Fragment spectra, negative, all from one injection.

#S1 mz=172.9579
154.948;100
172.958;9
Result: Likely inorganic or metal-containing ion. Estimated probability 0.80. tR 41.8 min.

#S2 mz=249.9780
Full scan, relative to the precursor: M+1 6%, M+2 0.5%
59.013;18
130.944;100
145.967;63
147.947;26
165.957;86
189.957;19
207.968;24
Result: Likely inorganic or metal-containing ion. Estimated probability 0.80. tR 41.7 min.

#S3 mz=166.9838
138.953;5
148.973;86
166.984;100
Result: Reads as iron adduct ion (FeC3H11O2S-). Estimated probability 0.82. tR 41.7 min.

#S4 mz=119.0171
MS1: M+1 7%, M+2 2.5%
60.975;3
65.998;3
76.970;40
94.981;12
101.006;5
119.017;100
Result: Likely inorganic or metal-containing ion. Estimated probability 0.80. tR 41.9 min.

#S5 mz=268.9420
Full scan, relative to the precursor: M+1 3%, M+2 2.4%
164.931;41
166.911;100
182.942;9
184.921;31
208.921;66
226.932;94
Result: Likely inorganic or metal-containing ion. Estimated probability 0.80. tR 41.6 min.

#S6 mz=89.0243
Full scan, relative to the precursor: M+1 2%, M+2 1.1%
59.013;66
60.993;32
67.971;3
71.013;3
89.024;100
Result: C3H5O3-; most likely C3H6O3 as [M-H]-. No structure assigned. Estimated probability 0.89. tR 41.5 min.
Structure candidates for C3H6O3 [M-H]-, most likely first: 3-hydroxypropionic acid, O=C(O)CCO (0.49) | Dihydroxyacetone, O=C(CO)CO (0.14) | oxetane-2,2-diol, OC1(O)CCO1 (0.03) | not listed (0.34)
Peak assignments: 89.024 precursor | 71.013 C3H3O2- (H2O lost) | 60.993 CHO3- (C2H4 lost) | 59.013 C2H3O2- (CH2O lost)

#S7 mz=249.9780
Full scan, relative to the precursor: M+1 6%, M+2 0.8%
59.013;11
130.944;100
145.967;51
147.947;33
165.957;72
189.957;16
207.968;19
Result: Likely inorganic or metal-containing ion. Estimated probability 0.80. tR 41.4 min.

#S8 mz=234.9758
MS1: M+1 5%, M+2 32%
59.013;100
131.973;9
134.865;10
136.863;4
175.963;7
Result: Fragments with one fitting formula: 59.013 C2H3O2-. Ranked ion formulas (unconfirmed): C6H4ClN2O6- 0.28. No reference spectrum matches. tR 42.5 min.

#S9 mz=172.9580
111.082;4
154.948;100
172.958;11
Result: Likely inorganic or metal-containing ion. Estimated probability 0.80. tR 42.2 min.

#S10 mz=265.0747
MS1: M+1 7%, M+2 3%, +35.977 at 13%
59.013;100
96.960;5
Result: Tentative composition C10H17O6S-. Estimated probability 0.81. tR 42.2 min.
Peak assignments: 96.960 HO4S- (C10H16O2 lost) | 59.013 C2H3O2-

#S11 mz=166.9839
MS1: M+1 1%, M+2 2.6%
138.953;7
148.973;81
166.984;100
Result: Reads as iron adduct ion (FeC3H11O2S-). Estimated probability 0.82. tR 41.9 min.

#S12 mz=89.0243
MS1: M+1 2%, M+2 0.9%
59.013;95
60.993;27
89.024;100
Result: C3H5O3-; most likely C3H6O3 as [M-H]-. No structure assigned. Estimated probability 0.89. tR 41.8 min.
Structure candidates for C3H6O3 [M-H]-, most likely first: 3-hydroxypropionic acid, O=C(O)CCO (0.49) | Dihydroxyacetone, O=C(CO)CO (0.14) | oxetane-2,2-diol, OC1(O)CCO1 (0.03) | not listed (0.34)
Peak assignments: 89.024 precursor | 60.993 CHO3- (C2H4 lost) | 59.013 C2H3O2- (CH2O lost)

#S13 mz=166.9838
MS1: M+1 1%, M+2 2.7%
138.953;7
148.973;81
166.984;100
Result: Reads as iron adduct ion (FeC3H11O2S-). Estimated probability 0.82. tR 41.8 min.

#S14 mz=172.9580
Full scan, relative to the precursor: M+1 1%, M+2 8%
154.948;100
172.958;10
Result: Likely inorganic or metal-containing ion. Estimated probability 0.80. tR 41.5 min.

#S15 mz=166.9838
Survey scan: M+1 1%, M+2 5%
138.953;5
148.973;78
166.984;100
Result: Reads as iron adduct ion (FeC3H11O2S-). Estimated probability 0.82. tR 41.5 min.

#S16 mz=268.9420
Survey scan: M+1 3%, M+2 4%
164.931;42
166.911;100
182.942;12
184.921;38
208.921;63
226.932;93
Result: Likely inorganic or metal-containing ion. Estimated probability 0.80. tR 41.7 min.

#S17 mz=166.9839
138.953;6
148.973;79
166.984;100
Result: Reads as iron adduct ion (FeC3H11O2S-). A better scan would help confirm this. Estimated probability 0.80. tR 41.4 min.

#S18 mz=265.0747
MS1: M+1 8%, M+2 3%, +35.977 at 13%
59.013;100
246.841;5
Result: Tentative composition C10H17O6S-. A better scan would help confirm this. Estimated probability 0.78. tR 42.4 min.
Peak assignments: 59.013 C2H3O2-

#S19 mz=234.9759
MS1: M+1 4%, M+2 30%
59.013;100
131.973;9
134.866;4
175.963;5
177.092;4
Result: Fragments with one fitting formula: 59.013 C2H3O2-. Ranked ion formulas (unconfirmed): C6H4ClN2O6- 0.30; C5H4N2O7P- 0.10. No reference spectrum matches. tR 42.1 min.

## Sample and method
Species: Mus musculus
MS platform: Thermo Exactive Plus Orbitrap
Study design: Mouse bone marrow-derived macrophages were stimulated with LPS, cystine starvation, or both to study a lytic cell death driven by innate immune signaling and metabolic disruption. Polar metabolites were profiled by untargeted HILIC LC-MS in positive and negative modes.
Run details: genotype: wild type; time: 9 h; treatment: medium control (no LPS, complete medium); material: bone marrow-derived macrophages; method: HILIC, negative mode
Data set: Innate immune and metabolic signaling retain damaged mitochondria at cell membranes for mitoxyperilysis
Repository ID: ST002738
